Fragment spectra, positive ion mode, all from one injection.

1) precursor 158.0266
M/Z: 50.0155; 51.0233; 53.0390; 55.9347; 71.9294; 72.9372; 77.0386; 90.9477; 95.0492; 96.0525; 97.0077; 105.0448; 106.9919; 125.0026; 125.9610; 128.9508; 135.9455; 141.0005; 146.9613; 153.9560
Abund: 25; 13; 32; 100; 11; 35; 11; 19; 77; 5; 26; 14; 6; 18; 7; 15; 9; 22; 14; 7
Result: Best ion formula, uncertain: C6H8NO2S+. This ion alone may not settle the call. Much of the strong signal is not assigned to this ion. RT 1 s.

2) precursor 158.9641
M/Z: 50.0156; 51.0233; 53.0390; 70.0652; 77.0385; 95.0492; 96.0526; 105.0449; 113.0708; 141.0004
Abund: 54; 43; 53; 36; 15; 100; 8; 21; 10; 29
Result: No confident match or formula. RT 73 s.

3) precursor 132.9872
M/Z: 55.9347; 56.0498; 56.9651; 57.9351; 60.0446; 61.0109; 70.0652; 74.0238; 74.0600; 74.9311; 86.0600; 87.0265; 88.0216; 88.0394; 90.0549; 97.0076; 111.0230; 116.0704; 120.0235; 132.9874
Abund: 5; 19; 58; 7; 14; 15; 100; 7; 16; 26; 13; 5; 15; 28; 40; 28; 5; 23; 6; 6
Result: Unassigned. RT 85 s.

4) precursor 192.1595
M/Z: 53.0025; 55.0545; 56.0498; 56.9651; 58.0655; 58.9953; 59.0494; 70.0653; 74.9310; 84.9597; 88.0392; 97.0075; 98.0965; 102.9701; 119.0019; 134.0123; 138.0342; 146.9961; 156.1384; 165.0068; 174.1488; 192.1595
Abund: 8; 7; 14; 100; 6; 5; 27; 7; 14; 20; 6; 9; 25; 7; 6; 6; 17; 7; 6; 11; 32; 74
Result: The ion is C9H22NO3+. RT 85 s.

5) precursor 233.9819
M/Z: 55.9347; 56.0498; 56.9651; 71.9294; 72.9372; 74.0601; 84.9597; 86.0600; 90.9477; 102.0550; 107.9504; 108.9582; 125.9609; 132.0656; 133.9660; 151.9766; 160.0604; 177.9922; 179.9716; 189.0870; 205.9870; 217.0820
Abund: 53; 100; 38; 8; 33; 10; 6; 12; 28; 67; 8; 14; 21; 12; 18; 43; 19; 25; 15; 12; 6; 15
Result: Reads as iron adduct ion (FeC6H10O6+). (p = 0.77). RT 89 s.

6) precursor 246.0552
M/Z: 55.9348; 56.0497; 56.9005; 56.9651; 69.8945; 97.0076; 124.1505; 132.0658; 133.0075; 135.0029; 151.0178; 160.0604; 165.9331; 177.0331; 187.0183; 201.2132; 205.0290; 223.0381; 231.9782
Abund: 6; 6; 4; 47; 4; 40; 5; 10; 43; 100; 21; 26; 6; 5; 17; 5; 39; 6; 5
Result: Fragments with one fitting formula: 132.0658 C5H10NO3+, 56.0497 C3H6N+. RT 90 s.

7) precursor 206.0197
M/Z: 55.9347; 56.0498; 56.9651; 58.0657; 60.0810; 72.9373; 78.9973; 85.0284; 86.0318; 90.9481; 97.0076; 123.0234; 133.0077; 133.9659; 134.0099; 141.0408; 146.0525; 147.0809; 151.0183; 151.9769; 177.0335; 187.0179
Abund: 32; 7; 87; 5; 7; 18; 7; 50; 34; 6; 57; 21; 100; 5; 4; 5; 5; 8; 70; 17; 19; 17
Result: Fragments with one fitting formula: 85.0284 C4H5O2+, 56.0498 C3H6N+. Often a marker: 85.0284 (the acylcarnitine marker); isomers are possible. RT 100 s.

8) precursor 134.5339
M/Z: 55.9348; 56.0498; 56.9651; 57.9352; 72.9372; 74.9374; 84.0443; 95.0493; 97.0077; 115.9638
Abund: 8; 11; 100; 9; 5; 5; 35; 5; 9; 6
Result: Not annotated. RT 103 s.

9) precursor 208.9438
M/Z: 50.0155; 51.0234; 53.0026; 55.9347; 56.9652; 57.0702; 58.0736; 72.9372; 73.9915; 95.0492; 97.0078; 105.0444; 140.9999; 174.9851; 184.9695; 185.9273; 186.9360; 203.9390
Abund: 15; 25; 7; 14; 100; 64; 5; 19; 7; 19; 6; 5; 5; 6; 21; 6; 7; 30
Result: No confident match or formula. RT 162 s.

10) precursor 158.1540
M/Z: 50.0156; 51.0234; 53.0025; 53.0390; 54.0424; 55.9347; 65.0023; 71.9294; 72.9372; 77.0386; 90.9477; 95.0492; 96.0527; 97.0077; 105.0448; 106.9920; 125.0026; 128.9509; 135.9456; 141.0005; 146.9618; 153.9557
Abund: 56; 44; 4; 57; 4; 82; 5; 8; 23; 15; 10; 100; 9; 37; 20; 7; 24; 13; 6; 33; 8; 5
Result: Best ion formula, uncertain: C9H20NO+. The call may need more than this one scan. Much of the strong signal is not assigned to this ion. RT 174 s.

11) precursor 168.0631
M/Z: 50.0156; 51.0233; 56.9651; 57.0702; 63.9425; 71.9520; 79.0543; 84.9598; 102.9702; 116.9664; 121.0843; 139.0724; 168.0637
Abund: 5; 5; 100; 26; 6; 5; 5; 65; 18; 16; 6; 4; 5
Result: The ion is C6H11NNaO3+. This ion alone may not settle the call. Much of the strong signal is not assigned to this ion. RT 197 s.

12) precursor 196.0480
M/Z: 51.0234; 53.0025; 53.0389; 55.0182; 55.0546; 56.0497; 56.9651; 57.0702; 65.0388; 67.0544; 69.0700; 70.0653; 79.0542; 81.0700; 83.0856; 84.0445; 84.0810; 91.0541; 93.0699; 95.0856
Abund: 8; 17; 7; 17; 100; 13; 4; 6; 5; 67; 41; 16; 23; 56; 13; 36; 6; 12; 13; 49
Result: Fragments with one fitting formula: 91.0541 C7H7+, 84.0445 C4H6NO+, 65.0388 C5H5+, 56.0497 C3H6N+, 55.0182 C3H3O+, 53.0389 C4H5+, 51.0234 C4H3+. Often a marker: 84.0445 (glutamate or glutamine fragment); isomers are possible. RT 224 s.

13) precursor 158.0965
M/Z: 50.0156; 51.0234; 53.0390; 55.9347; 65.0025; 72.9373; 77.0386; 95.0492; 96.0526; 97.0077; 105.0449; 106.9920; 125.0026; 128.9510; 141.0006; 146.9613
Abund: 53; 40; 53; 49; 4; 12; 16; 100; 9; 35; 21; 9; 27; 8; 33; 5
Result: Fragments with one fitting formula: 77.0386 C6H5+, 53.0390 C4H5+, 51.0234 C4H3+. RT 294 s.

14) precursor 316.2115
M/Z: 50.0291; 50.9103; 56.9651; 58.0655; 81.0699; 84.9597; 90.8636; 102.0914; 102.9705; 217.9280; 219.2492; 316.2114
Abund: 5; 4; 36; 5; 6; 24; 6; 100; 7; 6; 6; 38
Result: Fragments with one fitting formula: 102.0914 C5H12NO+, 81.0699 C6H9+, 58.0655 C3H8N+. RT 313 s.

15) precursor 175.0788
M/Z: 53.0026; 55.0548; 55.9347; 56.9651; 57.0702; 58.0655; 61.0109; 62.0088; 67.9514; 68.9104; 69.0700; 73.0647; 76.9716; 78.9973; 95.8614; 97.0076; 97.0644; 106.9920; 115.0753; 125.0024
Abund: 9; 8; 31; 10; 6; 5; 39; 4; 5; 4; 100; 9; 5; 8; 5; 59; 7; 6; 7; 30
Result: The ion is C8H15O2S+. A better scan would help confirm this. (p = 0.92). RT 318 s.
Peak formulas, by exact mass: m/z 115.0753 C6H11O2+ loss of C2H4S; m/z 97.0644 C6H9O+ loss of C2H6OS; m/z 73.0647 C4H9O+; m/z 69.0700 C5H9+; m/z 61.0109 C2H5S+; m/z 57.0702 C4H9+; m/z 55.0548 C4H7+; m/z 53.0026 C3HO+

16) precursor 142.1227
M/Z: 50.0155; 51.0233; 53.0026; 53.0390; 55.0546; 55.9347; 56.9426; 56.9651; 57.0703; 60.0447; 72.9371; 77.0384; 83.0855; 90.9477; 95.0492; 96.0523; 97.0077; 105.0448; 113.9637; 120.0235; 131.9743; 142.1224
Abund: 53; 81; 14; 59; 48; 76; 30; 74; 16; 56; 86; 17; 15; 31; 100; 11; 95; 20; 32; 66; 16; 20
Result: Best ion formula, uncertain: C8H16NO+. Much of the strong signal is not assigned to this ion. RT 412 s.

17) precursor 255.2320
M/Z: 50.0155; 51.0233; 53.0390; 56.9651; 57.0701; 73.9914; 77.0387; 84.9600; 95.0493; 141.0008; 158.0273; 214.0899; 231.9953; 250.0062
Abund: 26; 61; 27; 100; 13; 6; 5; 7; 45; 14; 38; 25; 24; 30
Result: The ion is C16H31O2+. A better scan would help confirm this. Much of the strong signal is not assigned to this ion. RT 423 s.

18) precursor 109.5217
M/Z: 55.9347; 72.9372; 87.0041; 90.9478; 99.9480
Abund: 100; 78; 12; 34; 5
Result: Reads as inorganic or metal-containing ion. (p = 0.80). RT 463 s.

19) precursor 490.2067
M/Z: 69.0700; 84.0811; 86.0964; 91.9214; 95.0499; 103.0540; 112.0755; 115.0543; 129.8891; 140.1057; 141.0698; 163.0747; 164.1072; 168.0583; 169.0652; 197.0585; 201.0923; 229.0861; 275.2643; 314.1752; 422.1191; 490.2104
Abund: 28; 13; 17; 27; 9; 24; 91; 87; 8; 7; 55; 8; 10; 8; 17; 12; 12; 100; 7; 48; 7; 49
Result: Best ion formula, uncertain: C25H32NO9+. (p = 0.60). RT 489 s.
Peak formulas, by exact mass: m/z 490.2104 C25H32NO9+ (precursor); m/z 314.1752 C19H24NO3+; m/z 229.0861 C14H13O3+; m/z 169.0652 C12H9O+; m/z 164.1072 C10H14NO+; m/z 163.0747 C10H11O2+; m/z 141.0698 C11H9+; m/z 115.0543 C9H7+; m/z 112.0755 C6H10NO+; m/z 103.0540 C8H7+; m/z 95.0499 C6H7O+; m/z 86.0964 C5H12N+; m/z 84.0811 C5H10N+; m/z 69.0700 C5H9+

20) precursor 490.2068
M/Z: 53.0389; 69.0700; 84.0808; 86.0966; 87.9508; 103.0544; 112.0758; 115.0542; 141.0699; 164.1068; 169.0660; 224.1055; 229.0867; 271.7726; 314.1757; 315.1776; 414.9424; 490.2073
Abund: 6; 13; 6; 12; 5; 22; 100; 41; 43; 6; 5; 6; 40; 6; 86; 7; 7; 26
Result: Best ion formula, uncertain: C25H32NO9+. (p = 0.60). RT 538 s.
Peak formulas, by exact mass: m/z 490.2073 C25H32NO9+ (precursor); m/z 314.1757 C19H24NO3+; m/z 229.0867 C14H13O3+; m/z 164.1068 C10H14NO+; m/z 141.0699 C11H9+; m/z 115.0542 C9H7+; m/z 112.0758 C6H10NO+; m/z 103.0544 C8H7+; m/z 86.0966 C5H12N+; m/z 84.0808 C5H10N+; m/z 69.0700 C5H9+; m/z 53.0389 C4H5+

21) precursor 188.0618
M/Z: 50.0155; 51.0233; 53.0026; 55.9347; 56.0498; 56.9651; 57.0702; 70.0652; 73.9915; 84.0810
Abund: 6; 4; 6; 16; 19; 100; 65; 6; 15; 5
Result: No annotation. RT 551 s.

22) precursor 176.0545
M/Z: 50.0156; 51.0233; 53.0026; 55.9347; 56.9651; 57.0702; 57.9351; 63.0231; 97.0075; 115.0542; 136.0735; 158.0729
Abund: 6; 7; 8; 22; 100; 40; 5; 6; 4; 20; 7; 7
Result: Fragments with one fitting formula: 115.0542 C9H7+, 63.0231 C5H3+, 51.0233 C4H3+. RT 588 s.

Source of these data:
Sample origin: Homo sapiens
MS platform: Q Exactive
Sample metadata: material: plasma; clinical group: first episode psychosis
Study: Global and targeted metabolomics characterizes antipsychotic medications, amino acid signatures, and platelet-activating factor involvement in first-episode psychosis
